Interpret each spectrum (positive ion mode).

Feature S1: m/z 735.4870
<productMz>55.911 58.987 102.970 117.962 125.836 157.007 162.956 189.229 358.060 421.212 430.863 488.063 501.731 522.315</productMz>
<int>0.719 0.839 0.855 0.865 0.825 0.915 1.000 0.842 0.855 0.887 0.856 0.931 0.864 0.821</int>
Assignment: Best ion formula, uncertain: C36H72NaO13+. This ion alone may not settle the call. RT 10.3 min.

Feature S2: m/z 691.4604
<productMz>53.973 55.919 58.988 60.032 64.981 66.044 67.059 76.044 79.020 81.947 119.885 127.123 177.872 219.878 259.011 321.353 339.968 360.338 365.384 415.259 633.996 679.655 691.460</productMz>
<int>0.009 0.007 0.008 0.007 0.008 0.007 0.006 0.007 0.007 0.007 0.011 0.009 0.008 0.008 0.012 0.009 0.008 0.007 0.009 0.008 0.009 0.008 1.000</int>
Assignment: Best ion formula, uncertain: C34H68NaO12+. This ion alone may not settle the call. RT 10.3 min.

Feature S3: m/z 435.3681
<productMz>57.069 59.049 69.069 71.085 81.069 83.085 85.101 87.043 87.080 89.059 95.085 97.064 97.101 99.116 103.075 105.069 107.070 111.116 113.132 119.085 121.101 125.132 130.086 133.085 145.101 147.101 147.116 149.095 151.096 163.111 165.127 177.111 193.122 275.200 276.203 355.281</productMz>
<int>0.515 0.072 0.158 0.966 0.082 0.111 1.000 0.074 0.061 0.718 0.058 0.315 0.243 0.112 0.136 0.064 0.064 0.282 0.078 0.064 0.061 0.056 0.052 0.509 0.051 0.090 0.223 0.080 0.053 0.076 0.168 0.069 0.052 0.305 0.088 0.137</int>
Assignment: Best ion formula, uncertain: C24H51O6+. Estimated probability 0.65. RT 10.4 min.
Peak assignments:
- m/z 193.122 C12H17O2+
- m/z 165.127 C11H17O+
- m/z 163.111 C11H15O+
- m/z 151.096 C6H15O4+
- m/z 149.095 C10H13O+
- m/z 147.116 C11H15+
- m/z 147.101 C7H15O3+
- m/z 145.101 C11H13+
- m/z 125.132 C9H17+
- m/z 121.101 C9H13+
- m/z 119.085 C9H11+
- m/z 113.132 C8H17+
- m/z 111.116 C8H15+
- m/z 107.070 C4H11O3+
- m/z 105.069 C8H9+
- m/z 103.075 C5H11O2+
- m/z 99.116 C7H15+
- m/z 97.101 C7H13+
- m/z 97.064 C6H9O+
- m/z 95.085 C7H11+
- m/z 87.080 C5H11O+
- m/z 87.043 C4H7O2+
- m/z 85.101 C6H13+
- m/z 83.085 C6H11+
- m/z 81.069 C6H9+
- m/z 71.085 C5H11+
- m/z 69.069 C5H9+
- m/z 59.049 C3H7O+
- m/z 57.069 C4H9+
Structure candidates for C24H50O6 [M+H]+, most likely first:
- CCCCCCCCCCCCCCOCCOCCOCCOCCOCCO, p=23%
- CCCCCCCCCCCCOCC(C)OCC(C)OCCOCCOCCO, p=6%
- CCCCCCCCCCCCCOCC(C)OCCOCCOCCOCCO (in silico), p=4%
- something else, p=67%

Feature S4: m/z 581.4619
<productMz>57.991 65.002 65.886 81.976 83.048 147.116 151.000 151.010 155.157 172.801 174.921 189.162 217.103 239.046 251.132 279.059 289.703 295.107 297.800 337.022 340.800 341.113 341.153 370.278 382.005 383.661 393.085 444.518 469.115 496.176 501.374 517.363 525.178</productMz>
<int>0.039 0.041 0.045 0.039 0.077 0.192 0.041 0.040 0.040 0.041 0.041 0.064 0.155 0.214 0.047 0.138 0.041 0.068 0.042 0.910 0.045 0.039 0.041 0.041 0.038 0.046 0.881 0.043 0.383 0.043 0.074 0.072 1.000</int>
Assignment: Best ion formula, uncertain: C31H65O9+. A better scan would help confirm this. Much of the strong signal is not assigned to this ion. RT 10.5 min.

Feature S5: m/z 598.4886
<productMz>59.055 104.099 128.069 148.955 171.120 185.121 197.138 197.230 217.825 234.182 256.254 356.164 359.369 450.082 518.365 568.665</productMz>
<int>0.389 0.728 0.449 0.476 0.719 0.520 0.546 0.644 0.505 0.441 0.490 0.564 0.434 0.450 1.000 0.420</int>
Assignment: The ion is C31H68NO9+. A better scan would help confirm this. RT 10.5 min.

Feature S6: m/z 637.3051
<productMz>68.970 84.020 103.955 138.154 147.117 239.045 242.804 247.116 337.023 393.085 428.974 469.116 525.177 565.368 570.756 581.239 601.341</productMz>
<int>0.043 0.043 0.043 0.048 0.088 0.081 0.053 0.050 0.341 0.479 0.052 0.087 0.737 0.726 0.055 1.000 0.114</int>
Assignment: Tentatively CC(C)(C)c1ccc(OP2(=O)OCC3(CO2)COP(=O)(Oc2ccc(C(C)(C)C)cc2C(C)(C)C)OC3)c(C(C)(C)C)c1 (C33H50O8P2, [M+H]+). A better scan would help confirm this. Estimated probability 0.60. RT 10.5 min.
Peak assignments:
- m/z 581.239 C29H43O8P2+ (loss of C4H8)
- m/z 525.177 C25H35O8P2+
- m/z 469.116 C21H27O8P2+
- m/z 393.085 C15H23O8P2+
- m/z 337.023 C11H15O8P2+
- m/z 239.045 C11H12O4P+
- m/z 147.117 C11H15+
Structure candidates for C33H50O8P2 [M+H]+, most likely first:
- CC(C)(C)c1ccc(OP2(=O)OCC3(CO2)COP(=O)(Oc2ccc(C(C)(C)C)cc2C(C)(C)C)OC3)c(C(C)(C)C)c1, p=60%
- something else, p=40%

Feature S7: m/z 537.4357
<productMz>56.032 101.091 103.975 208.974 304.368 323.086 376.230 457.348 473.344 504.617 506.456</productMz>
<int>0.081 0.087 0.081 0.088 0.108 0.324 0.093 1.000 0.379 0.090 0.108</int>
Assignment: The ion is C29H61O8+. A better scan would help confirm this. RT 10.5 min.

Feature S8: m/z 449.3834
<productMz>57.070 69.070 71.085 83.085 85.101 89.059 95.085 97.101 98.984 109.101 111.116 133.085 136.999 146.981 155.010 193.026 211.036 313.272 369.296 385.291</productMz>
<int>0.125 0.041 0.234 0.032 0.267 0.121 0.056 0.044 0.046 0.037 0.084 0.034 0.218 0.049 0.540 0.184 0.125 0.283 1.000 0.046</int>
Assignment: Best ion formula, uncertain: C25H53O6+. A better scan would help confirm this. RT 10.5 min.

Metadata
Source given for the study: environmental samples
MS platform: LTQ Orbitrap Elite
Material: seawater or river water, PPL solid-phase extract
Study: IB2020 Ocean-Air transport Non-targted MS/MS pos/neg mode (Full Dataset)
